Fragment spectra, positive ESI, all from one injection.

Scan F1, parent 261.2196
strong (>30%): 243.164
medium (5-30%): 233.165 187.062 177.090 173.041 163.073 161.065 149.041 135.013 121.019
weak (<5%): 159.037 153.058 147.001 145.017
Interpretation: Ion formula C18H29O+; adduct and structure open. A better scan would help confirm this. Much of the strong signal is not assigned to this ion. Observed at 12.4 min.

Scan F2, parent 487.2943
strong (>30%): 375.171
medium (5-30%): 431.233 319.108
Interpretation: [M+H]+ of C29H43O4P; best candidate, uncertain: CC(C)(C)c1cc2c(c(C(C)(C)C)c1)OP(=O)(O)Oc1c(cc(C(C)(C)C)cc1C(C)(C)C)C2. Confidence 0.54. Observed at 13.1 min.
Peaks:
- 319.108 C17H20O4P+
- 375.171 C21H28O4P+
- 431.233 C25H36O4P+ (loss of C4H8)
Ranked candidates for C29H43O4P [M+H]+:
- CC(C)(C)c1cc2c(c(C(C)(C)C)c1)OP(=O)(O)Oc1c(cc(C(C)(C)C)cc1C(C)(C)C)C2 (0.54)
- CC(C)(C)c1ccc2c(C(C)(C)C)c1Cc1c(C(C)(C)C)ccc(c1C(C)(C)C)OP(=O)(O)O2 (0.04)
- COP1(=O)Oc2c(cc(C(C)(C)C)cc2C(C)(C)C)-c2cc(C(C)(C)C)cc(C(C)(C)C)c2O1 (0.04)
- CC(C)(C)c1cc2c(c(C(C)(C)C)c1)Cc1c(cc(C(C)(C)C)cc1C(C)(C)C)OP(=O)(O)O2 (0.04)
- none of these (0.34)

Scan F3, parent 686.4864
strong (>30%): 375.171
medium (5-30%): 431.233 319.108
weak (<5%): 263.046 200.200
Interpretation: Tentative formulas, best first: C41H69NO5P+ (score 0.35, explains 100%). Observed at 13.1 min.

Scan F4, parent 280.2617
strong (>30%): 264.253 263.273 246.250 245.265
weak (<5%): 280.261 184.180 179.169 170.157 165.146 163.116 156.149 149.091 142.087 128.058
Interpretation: Best ion formula, uncertain: C18H34NO+. A better scan would help confirm this. Much of the strong signal is not assigned to this ion. Observed at 13.4 min.

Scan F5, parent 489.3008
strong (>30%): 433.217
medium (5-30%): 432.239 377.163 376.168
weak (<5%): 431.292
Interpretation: Best ion formula, uncertain: C29H44O4P+. The selected precursor is its M+2 isotope peak. Observed at 12.7 min.

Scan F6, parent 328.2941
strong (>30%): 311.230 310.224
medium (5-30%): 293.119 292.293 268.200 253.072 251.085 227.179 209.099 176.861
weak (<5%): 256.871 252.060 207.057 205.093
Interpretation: Best ion formula, uncertain: C18H38N3O2+. A better scan would help confirm this. Much of the strong signal is not assigned to this ion. Observed at 12.2 min.

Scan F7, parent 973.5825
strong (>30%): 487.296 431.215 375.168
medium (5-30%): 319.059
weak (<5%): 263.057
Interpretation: Ion C58H87O8P2+, likely [2M+H]+ of C29H43O4P; structure open. Another ion of the same compound would help confirm this. Confidence 0.78. Observed at 12.8 min.
Peaks:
- 319.059 C19H11O5+
- 375.168 C14H33O7P2+

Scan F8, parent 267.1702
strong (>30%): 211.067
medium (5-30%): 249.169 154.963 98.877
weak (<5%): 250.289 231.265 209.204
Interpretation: Best ion formula, uncertain: C12H28O4P+. A better scan would help confirm this. Much of the strong signal is not assigned to this ion. Observed at 13.7 min.

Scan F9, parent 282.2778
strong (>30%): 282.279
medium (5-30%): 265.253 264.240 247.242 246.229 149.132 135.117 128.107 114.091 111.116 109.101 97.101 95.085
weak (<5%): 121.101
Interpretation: Tentatively the lipid FA 18:1 amide (C18H35NO, [M+H]+). Confidence 0.60. Observed at 12.6 min.
Peaks:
- 95.085 C7H11+
- 97.101 C7H13+
- 109.101 C8H13+
- 111.116 C8H15+
- 114.091 C6H12NO+
- 121.101 C9H13+
- 128.107 C7H14NO+
- 135.117 C10H15+
- 149.132 C11H17+
- 247.242 C18H31+ (loss of H2O + NH3)
- 265.253 C18H33O+ (loss of NH3)
- 282.279 C18H36NO+ precursor

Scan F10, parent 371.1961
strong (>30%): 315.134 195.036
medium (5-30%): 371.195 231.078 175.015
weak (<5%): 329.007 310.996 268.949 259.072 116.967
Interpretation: Mass differences fit C4H8 to 315.134. Tentative formulas, best first: C19H32O5P+ (score 0.19, explains 70%). Observed at 12.2 min.

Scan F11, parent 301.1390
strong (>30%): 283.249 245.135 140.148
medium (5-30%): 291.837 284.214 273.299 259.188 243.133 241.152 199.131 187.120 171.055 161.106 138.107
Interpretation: Ion formula C16H22NaO4+; adduct and structure open. A better scan would help confirm this. Much of the strong signal is not assigned to this ion. Observed at 13.6 min.

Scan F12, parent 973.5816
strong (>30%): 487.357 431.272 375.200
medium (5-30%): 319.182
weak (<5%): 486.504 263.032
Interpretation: Best ion formula, uncertain: C58H87O8P2+. A better scan would help confirm this. Confidence 0.82. Observed at 13.8 min.
Peaks:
- 431.272 C33H35+
- 487.357 C34H47O2+
Ranked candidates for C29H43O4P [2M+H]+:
- CC(C)(C)c1cc2c(c(C(C)(C)C)c1)OP(=O)(O)Oc1c(cc(C(C)(C)C)cc1C(C)(C)C)C2 (0.30)
- none of these (0.70)

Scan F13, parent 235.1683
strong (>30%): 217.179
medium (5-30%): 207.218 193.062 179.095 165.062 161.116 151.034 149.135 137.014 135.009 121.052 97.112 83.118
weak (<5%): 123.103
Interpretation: Best ion formula, uncertain: C15H23O2+. A better scan would help confirm this. Much of the strong signal is not assigned to this ion. Observed at 12.3 min.

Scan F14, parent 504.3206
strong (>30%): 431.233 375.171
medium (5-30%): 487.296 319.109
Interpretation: Best ion formula, uncertain: C29H47NO4P+. Confidence 0.59. Observed at 12.7 min.
Peaks:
- 319.109 C17H20O4P+
- 375.171 C21H28O4P+
- 431.233 C25H36O4P+ (loss of C4H11N)
- 487.296 C29H44O4P+ (loss of NH3)
Ranked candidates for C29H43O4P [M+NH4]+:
- CC(C)(C)c1cc2c(c(C(C)(C)C)c1)OP(=O)(O)Oc1c(cc(C(C)(C)C)cc1C(C)(C)C)C2 (0.47)
- none of these (0.53)

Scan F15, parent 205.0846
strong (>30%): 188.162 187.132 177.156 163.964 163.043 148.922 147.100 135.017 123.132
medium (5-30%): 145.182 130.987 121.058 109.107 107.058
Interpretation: Ion formula C12H13O3+; adduct and structure open. A better scan would help confirm this. Much of the strong signal is not assigned to this ion. Observed at 13.7 min.

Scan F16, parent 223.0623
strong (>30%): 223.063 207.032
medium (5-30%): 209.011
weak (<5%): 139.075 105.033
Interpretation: Likely siloxane background ion. Confidence 0.95. Observed at 12.3 min.

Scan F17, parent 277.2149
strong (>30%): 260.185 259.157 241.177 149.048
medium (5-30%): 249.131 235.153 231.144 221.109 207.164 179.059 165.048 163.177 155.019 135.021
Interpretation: Ion formula C18H29O2+; adduct and structure open. A better scan would help confirm this. Much of the strong signal is not assigned to this ion. Observed at 12.1 min.

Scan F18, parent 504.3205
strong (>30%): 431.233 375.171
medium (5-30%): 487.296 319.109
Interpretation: Best ion formula, uncertain: C29H47NO4P+. Confidence 0.59. Observed at 13.7 min.
Peaks:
- 319.109 C17H20O4P+
- 375.171 C21H28O4P+
- 431.233 C25H36O4P+ (loss of C4H11N)
- 487.296 C29H44O4P+ (loss of NH3)
Ranked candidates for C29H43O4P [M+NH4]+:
- CC(C)(C)c1cc2c(c(C(C)(C)C)c1)OP(=O)(O)Oc1c(cc(C(C)(C)C)cc1C(C)(C)C)C2 (0.47)
- none of these (0.53)

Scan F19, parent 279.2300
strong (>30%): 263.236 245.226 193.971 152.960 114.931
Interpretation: Ion formula C18H31O2+; adduct and structure open. Observed at 13.2 min.

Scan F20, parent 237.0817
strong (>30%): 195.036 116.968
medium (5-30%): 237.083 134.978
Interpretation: Reads as calcium adduct ion (CaC8H21O3S+). Confidence 0.93. Observed at 13.4 min.

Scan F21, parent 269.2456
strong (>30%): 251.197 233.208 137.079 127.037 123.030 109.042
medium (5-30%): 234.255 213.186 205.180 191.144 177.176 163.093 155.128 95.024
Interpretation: Best ion formula, uncertain: C17H33O2+. Much of the strong signal is not assigned to this ion. Observed at 13.4 min.

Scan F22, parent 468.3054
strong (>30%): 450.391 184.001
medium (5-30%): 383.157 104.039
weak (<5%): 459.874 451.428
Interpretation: Ion formula C22H47NO7P+; adduct and structure open. A better scan would help confirm this. Much of the strong signal is not assigned to this ion. Observed at 14.0 min.

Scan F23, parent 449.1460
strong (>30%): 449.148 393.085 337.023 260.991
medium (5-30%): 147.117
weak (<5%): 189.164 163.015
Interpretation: Mass differences fit C4H8 to 393.085. Fragments with one fitting formula: 147.117 C11H15+. Tentative formulas, best first: C19H31O8P2+ (score 0.46, explains 100%); C24H27NaO5P+ (score 0.10, explains 100%). Observed at 12.3 min.

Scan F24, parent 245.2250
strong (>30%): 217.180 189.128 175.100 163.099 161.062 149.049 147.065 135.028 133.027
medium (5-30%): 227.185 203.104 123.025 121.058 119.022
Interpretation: Ion formula C18H29+; adduct and structure open. A better scan would help confirm this. Much of the strong signal is not assigned to this ion. Observed at 13.0 min.

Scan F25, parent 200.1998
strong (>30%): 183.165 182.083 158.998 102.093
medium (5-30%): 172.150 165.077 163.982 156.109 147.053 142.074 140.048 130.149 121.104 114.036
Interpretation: Best ion formula, uncertain: C12H26NO+. Much of the strong signal is not assigned to this ion. Observed at 13.0 min.

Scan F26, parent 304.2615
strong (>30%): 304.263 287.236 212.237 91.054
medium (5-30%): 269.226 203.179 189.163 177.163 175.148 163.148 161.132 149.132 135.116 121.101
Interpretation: Ion C20H34NO+, likely [M+H]+ of C20H33NO; structure open. Likely class: Fatty Acyls. Confidence 0.96. Observed at 13.4 min.
Peaks:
- 91.054 C7H7+
- 121.101 C9H13+
- 135.116 C10H15+
- 149.132 C11H17+
- 161.132 C12H17+
- 163.148 C12H19+
- 175.148 C13H19+
- 177.163 C13H21+
- 189.163 C14H21+
- 203.179 C15H23+
- 212.237 C14H30N+ (loss of C6H4O)
- 269.226 C20H29+ (loss of H2O + NH3)
- 287.236 C20H31O+ (loss of NH3)
- 304.263 C20H34NO+ precursor

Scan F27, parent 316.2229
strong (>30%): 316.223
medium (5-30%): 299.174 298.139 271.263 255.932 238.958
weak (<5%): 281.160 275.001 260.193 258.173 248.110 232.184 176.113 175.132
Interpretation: Best ion formula, uncertain: C18H31NNaO2+. Another ion of the same compound would help confirm this. Observed at 12.2 min.

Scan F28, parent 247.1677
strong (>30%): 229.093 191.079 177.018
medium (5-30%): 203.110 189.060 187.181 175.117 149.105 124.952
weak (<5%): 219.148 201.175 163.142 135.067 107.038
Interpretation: Ion formula C16H23O2+; adduct and structure open. A better scan would help confirm this. Much of the strong signal is not assigned to this ion. Observed at 12.7 min.

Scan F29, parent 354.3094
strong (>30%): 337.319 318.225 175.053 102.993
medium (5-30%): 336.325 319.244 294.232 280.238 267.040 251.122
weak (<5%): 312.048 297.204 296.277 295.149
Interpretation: Likely siloxane background ion. A better scan would help confirm this. Confidence 0.93. Observed at 13.2 min.

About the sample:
Sample origin: Homo sapiens
MS platform: LTQ Orbitrap Velos
Method: lipidomics, positive mode
Material: Calu-3 2B4 cells
Time: 3 hours
Treatment: MERS-CoV delta16 mutant infection
Dataset: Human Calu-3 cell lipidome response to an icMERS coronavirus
